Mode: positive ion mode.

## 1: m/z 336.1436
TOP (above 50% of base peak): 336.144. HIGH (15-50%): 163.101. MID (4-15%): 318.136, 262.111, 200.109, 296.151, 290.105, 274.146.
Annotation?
The ion is C17H22NO6+. This scan alone may not settle the call. tR 0.6 min.

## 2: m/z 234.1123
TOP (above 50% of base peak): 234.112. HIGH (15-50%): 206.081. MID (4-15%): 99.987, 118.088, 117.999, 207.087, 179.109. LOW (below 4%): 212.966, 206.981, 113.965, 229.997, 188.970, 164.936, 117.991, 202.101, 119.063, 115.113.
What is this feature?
C13H16NO3+; most likely C13H15NO3 as [M+H]+. No structure assigned. Confidence 0.72. tR 1.3 min.
Fragment ions: 234.112: C13H16NO3+ precursor; 206.081: C11H12NO3+ (loss of C2H4)

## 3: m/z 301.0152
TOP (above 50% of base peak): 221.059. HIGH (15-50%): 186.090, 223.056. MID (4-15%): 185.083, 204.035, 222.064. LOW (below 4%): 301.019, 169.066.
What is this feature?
Losses from the precursor: SO3 to 221.059. Ranked ion formulas (unconfirmed): C10H10ClN4O3S+, score 0.42. tR 0.8 min.

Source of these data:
Listed for the study as a whole: Homo sapiens, environmental samples
Instrument: Orbitrap (Q-Exactive)
Study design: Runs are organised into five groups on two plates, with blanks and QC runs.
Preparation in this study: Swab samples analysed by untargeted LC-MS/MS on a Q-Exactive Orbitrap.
